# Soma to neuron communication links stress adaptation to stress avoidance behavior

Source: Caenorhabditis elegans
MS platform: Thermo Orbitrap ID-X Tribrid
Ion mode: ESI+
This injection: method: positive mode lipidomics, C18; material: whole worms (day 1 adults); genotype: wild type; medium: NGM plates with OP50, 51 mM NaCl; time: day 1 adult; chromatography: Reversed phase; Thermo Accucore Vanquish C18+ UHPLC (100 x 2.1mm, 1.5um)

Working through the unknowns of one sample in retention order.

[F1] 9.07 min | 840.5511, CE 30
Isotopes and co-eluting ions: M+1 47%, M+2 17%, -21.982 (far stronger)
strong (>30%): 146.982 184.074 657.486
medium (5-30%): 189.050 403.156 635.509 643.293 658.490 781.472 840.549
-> Tentative composition C47H80NNaO8P+.
Assigned peaks: 146.982: C2H5NaO4P+; 840.549: C47H80NNaO8P+ precursor

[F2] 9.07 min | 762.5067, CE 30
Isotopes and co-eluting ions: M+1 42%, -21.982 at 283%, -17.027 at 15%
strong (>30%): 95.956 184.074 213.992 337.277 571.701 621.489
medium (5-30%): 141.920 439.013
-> Tentative composition C43H73NO8P+. A better scan would help confirm this.

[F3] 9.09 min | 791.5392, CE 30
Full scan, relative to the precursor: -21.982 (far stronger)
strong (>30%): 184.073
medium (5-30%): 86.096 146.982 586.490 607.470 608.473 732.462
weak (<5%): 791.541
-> Tentative composition C43H78NNaO8P+. What was isolated is the M+1 isotope of that ion.

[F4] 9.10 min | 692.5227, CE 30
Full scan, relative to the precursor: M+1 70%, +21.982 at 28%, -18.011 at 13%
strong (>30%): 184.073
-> Probably PC 29:0, C37H74NO8P, as [M+H]+.
Assigned peaks: 184.073: C5H15NO4P+

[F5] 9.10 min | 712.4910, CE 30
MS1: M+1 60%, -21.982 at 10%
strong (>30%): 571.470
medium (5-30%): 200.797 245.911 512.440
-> Tentative composition C39H71NO8P+.
Assigned peaks: 571.470: C37H63O4+

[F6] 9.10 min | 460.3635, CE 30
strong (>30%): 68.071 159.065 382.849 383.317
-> Tentative composition C25H50NO6+. The spectrum may be mixed.

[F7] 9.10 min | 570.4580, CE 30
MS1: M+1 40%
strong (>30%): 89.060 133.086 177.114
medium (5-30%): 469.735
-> The ion is C29H64NO9+. Likely class: Organooxygen compounds. A better scan would help confirm this.
Assigned peaks: 89.060: C4H9O2+; 133.086: C6H13O3+; 177.114: C11H15NO+•

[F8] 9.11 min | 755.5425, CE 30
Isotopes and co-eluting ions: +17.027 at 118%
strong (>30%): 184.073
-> Tentatively CCCCCC=CCC=CCC=CCC=CCCCC(=O)OCC(COP(=O)(O)OCCN(C)C)OC(=O)CCCCCCCCCCCCCC or a related isomer (C42H76NO8P, [M+H]+). What was isolated is the M+1 isotope of that ion.

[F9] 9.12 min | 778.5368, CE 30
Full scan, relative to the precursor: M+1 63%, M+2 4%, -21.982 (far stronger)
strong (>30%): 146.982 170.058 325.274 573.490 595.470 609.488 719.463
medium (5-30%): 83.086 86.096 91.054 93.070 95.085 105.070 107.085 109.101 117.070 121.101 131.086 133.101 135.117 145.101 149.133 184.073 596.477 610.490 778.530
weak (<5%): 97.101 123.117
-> C42H78NNaO8P+; most likely C42H78NO8P as [M+Na]+. No structure assigned. A better scan would help confirm this.
Assigned peaks: 83.086: C6H11+; 86.096: C5H12N+; 91.054: C7H7+; 93.070: C7H9+; 95.085: C7H11+; 97.101: C7H13+; 105.070: C8H9+; 107.085: C8H11+; 109.101: C8H13+; 117.070: C9H9+; 121.101: C9H13+; 123.117: C9H15+; 131.086: C10H11+; 133.101: C10H13+; 135.117: C10H15+; 145.101: C11H13+; 146.982: C2H5NaO4P+; 325.274: C20H37O3+; 573.490: C40H63NO+•; 596.477: C33H68NNaO4P+; 609.488: C40H65O4+; 778.530: C42H78NNaO8P+ precursor

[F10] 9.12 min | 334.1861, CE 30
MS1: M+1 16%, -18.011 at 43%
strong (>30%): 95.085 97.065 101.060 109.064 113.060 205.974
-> Tentative composition C15H28NO7+. A better scan would help confirm this.
Assigned peaks: 95.085: C7H11+; 97.065: C6H9O+; 101.060: C5H9O2+; 109.064: C7H9O+; 113.060: C6H9O2+

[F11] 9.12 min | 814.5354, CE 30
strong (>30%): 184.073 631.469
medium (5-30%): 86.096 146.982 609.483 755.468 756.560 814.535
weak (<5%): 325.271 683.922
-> Tentative composition C45H78NNaO8P+. Likely class: Glycerophospholipids. The spectrum may be mixed.
Assigned peaks: 86.096: C5H12N+; 146.982: C2H5NaO4P+; 325.271: C18H38NaO3+; 814.535: C45H78NNaO8P+ precursor

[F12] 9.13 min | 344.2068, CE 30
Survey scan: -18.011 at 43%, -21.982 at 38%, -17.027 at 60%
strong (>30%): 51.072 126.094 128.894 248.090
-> Tentative composition C17H30NO6+. Another ion of the same compound would help confirm this. Some main peaks are unassigned, so the spectrum may be mixed.

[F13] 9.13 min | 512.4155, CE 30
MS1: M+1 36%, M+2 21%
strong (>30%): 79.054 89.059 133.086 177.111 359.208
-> Tentative composition C26H58NO8+.
Possible structures for C26H54O8 [M+NH4]+ (probability): Dodecylheptaglycol, CCCCCCCCCCCCOCCOCCOCCOCCOCCOCCOCCO 0.26; none of these 0.74
Assigned peaks: 79.054: C6H7+; 89.059: C4H9O2+; 133.086: C6H13O3+; 177.111: C8H17O4+

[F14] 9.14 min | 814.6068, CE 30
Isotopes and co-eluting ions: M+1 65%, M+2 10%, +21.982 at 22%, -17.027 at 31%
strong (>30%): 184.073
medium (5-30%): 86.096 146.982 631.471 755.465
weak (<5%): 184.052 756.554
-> Tentative composition C44H85N3O8P+. Another ion of the same compound would help confirm this.
Assigned peaks: 86.096: C5H12N+; 184.073: C5H15NO4P+; 756.554: C42H79NO8P+ (loss of C2H6N2)

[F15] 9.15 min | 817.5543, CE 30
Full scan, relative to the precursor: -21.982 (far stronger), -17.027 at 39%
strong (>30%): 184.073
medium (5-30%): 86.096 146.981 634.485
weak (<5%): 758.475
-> Tentative composition C45H80NNaO8P+. Likely class: Glycerophospholipids. What was isolated is the M+1 isotope of that ion.

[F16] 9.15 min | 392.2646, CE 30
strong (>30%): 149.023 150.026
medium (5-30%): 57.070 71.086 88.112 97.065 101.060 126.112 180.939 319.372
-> Tentative composition C19H38NO7+. This spectrum alone may not be enough to confirm it. The spectrum may be mixed.
Assigned peaks: 57.070: C4H9+; 71.086: C5H11+; 97.065: C6H9O+; 101.060: C5H9O2+; 149.023: C8H5O3+
